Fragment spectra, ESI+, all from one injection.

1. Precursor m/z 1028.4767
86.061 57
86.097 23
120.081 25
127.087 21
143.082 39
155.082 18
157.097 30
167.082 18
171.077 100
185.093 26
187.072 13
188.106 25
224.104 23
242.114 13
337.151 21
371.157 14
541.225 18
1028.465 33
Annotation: Fragments with one fitting formula: 171.077 C7H11N2O3+, 167.082 C8H11N2O2+, 157.097 C7H13N2O2+, 155.082 C7H11N2O2+, 143.082 C6H11N2O2+, 127.087 C6H11N2O+, 120.081 C8H10N+, 86.097 C5H12N+, 86.061 C4H8NO+. Eluted at 243 s.

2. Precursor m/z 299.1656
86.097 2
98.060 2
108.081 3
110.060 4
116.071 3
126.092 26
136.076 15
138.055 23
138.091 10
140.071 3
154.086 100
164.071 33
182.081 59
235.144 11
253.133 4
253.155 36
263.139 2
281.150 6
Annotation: No annotation. Eluted at 244 s.

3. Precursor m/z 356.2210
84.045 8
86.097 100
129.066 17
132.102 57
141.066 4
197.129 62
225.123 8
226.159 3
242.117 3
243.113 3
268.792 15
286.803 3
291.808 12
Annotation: Fragments with one fitting formula: 132.102 C6H14NO2+, 129.066 C5H9N2O2+, 86.097 C5H12N+, 84.045 C4H6NO+. Eluted at 268 s.

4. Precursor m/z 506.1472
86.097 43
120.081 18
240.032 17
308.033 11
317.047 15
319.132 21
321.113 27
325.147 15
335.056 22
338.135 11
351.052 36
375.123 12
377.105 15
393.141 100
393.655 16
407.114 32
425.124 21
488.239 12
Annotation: Losses from the precursor: C5H7NO3 to 377.105. Fragments with one fitting formula: 120.081 C8H10N+, 86.097 C5H12N+. Eluted at 270 s.

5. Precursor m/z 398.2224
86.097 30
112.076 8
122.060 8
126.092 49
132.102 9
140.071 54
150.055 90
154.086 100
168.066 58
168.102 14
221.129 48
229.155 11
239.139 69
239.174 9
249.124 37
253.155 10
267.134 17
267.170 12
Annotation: Fragments with one fitting formula: 168.066 C8H10NO3+, 154.086 C8H12NO2+, 140.071 C7H10NO2+, 132.102 C6H14NO2+, 126.092 C7H12NO+, 122.060 C7H8NO+, 112.076 C6H10NO+, 86.097 C5H12N+. Eluted at 276 s.

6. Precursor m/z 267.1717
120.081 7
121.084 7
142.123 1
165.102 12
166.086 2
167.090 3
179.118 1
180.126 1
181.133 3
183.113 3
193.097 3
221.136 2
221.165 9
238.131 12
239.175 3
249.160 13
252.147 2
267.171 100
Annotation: Best ion formula, uncertain: C14H23N2O3+. Eluted at 280 s.
Peak formulas, by exact mass: 267.171 = C14H23N2O3+ precursor | 252.147 = C13H20N2O3+• | 249.160 = C14H21N2O2+ loss of H2O | 239.175 = C13H23N2O2+ loss of CO | 238.131 = C12H18N2O3+• | 221.165 = C13H21N2O+ loss of CH2O2 | 193.097 = C10H13N2O2+ loss of C4H10O | 183.113 = C9H15N2O2+ loss of C5H8O | 181.133 = C10H17N2O+ loss of C4H6O2 | 180.126 = C10H16N2O+• | 179.118 = C10H15N2O+ loss of C4H8O2 | 166.086 = C9H12NO2+ loss of C5H11NO | 165.102 = C9H13N2O+ loss of C5H10O2 | 142.123 = C8H16NO+ loss of C6H7NO2 | 120.081 = C8H10N+ loss of C6H13NO3

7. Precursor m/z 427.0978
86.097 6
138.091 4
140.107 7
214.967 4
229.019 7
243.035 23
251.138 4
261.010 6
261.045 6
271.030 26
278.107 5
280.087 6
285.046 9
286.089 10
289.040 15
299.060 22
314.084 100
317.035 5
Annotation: Fragments with one fitting formula: 140.107 C8H14NO+, 86.097 C5H12N+. Eluted at 290 s.

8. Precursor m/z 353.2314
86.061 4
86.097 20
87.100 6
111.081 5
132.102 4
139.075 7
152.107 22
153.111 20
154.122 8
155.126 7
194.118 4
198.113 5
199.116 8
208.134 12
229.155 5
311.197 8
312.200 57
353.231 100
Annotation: Fragments with one fitting formula: 154.122 C9H16NO+, 152.107 C9H14NO+, 132.102 C6H14NO2+, 111.081 C7H11O+, 86.097 C5H12N+, 86.061 C4H8NO+. Eluted at 315 s.

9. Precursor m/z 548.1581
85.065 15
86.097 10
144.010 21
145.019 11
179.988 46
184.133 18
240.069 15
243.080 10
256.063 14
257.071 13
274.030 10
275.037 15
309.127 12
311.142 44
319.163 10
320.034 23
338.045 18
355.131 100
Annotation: Fragments with one fitting formula: 86.097 C5H12N+, 85.065 C5H9O+. Eluted at 319 s.

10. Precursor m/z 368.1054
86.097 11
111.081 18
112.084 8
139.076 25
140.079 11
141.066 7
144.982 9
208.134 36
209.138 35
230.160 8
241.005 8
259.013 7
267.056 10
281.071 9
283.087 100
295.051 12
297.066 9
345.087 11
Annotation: Fragments with one fitting formula: 141.066 C6H9N2O2+, 111.081 C7H11O+, 86.097 C5H12N+. Eluted at 343 s.

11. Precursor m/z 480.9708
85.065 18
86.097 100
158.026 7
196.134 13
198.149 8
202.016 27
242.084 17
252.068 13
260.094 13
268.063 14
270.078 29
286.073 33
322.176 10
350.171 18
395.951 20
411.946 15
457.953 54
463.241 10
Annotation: Fragments with one fitting formula: 86.097 C5H12N+, 85.065 C5H9O+. Eluted at 346 s.

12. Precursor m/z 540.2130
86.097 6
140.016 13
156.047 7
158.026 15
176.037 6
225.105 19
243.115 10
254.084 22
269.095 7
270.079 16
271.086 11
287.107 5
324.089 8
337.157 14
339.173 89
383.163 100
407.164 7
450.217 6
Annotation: Fragments with one fitting formula: 86.097 C5H12N+. Formula candidates: C22H40NO10P2+ (100% of fragment height). Eluted at 347 s.

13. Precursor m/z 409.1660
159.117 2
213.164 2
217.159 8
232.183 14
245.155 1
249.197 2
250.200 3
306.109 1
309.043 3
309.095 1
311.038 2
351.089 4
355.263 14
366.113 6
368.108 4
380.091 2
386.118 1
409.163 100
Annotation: Fragments with one fitting formula: 159.117 C12H15+. Eluted at 360 s.

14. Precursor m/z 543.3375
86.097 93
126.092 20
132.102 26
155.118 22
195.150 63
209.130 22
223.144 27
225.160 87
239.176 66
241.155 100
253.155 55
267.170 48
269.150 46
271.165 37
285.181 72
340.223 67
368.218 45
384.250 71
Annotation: Best ion formula, uncertain: C26H47N4O8+. Eluted at 361 s.
Peak formulas, by exact mass: 384.250 = C19H34N3O5+ loss of C7H13NO3 | 368.218 = C18H30N3O5+ loss of C8H17NO3 | 340.223 = C17H30N3O4+ | 285.181 = C14H25N2O4+ | 271.165 = C13H23N2O4+ | 269.150 = C13H21N2O4+ | 267.170 = C14H23N2O3+ | 253.155 = C13H21N2O3+ | 241.155 = C12H21N2O3+ | 239.176 = C13H23N2O2+ | 225.160 = C12H21N2O2+ | 223.144 = C12H19N2O2+ | 195.150 = C11H19N2O+ | 155.118 = C8H15N2O+ | 132.102 = C6H14NO2+ | 126.092 = C7H12NO+ | 86.097 = C5H12N+

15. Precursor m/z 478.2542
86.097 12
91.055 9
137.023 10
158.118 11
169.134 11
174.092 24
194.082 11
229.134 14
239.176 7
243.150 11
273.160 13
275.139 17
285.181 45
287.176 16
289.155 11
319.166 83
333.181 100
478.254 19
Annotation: Best ion formula, uncertain: C24H36N3O7+. Eluted at 362 s.
Peak formulas, by exact mass: 478.254 = C24H36N3O7+ precursor | 333.181 = C18H25N2O4+ loss of C6H11NO3 | 319.166 = C17H23N2O4+ loss of C7H13NO3 | 289.155 = C16H21N2O3+ loss of C8H15NO4 | 287.176 = C17H23N2O2+ loss of C7H13NO5 | 285.181 = C14H25N2O4+ loss of C10H11NO3 | 275.139 = C15H19N2O3+ | 273.160 = C16H21N2O2+ | 243.150 = C15H19N2O+ | 239.176 = C13H23N2O2+ | 229.134 = C14H17N2O+ | 194.082 = C10H12NO3+ | 174.092 = C11H12NO+ | 169.134 = C9H17N2O+ | 158.118 = C8H16NO2+ | 137.023 = C7H5O3+ | 91.055 = C7H7+ | 86.097 = C5H12N+

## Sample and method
Species: Alteromonas
Instrument: Q Exactive
Preparation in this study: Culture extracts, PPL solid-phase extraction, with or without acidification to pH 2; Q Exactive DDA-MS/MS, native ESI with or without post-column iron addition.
This injection: genotype: wild type; extract: PPL SPE, not acidified; medium: iron-free medium; method: native ESI with post-column iron addition
Study: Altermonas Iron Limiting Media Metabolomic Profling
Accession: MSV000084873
